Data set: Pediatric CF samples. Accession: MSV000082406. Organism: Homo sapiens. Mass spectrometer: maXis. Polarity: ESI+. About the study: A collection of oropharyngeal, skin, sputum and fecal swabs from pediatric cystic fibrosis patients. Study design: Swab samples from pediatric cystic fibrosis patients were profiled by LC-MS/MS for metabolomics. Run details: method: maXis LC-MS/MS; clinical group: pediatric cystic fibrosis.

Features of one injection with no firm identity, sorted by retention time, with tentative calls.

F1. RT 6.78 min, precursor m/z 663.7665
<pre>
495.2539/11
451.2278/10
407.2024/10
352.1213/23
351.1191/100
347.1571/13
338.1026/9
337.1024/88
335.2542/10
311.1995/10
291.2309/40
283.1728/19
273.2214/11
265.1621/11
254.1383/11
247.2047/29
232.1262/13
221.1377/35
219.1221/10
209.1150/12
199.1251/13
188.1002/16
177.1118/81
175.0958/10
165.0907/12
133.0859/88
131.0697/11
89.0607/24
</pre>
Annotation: Small ions: 133.0859 C6H13O3+. No formula scored well. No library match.

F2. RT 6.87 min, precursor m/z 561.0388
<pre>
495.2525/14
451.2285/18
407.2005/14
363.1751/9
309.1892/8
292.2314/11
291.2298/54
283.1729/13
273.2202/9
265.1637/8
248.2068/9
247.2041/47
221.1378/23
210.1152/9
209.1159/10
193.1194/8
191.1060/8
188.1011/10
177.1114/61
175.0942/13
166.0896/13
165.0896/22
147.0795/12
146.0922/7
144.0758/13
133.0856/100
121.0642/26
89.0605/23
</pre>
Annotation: Small ions: 144.0758 C5H10N3O2+, 133.0856 C6H13O3+. No formula scored well. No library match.

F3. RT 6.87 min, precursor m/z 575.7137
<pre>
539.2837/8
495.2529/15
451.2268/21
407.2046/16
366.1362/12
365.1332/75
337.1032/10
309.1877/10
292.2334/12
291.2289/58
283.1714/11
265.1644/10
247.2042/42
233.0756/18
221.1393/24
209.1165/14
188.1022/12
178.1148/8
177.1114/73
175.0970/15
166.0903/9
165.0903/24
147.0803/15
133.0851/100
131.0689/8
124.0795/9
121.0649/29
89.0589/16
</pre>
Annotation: Small ions: 121.0649 C8H9O+, 89.0589 C4H9O2+. No formula scored well. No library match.
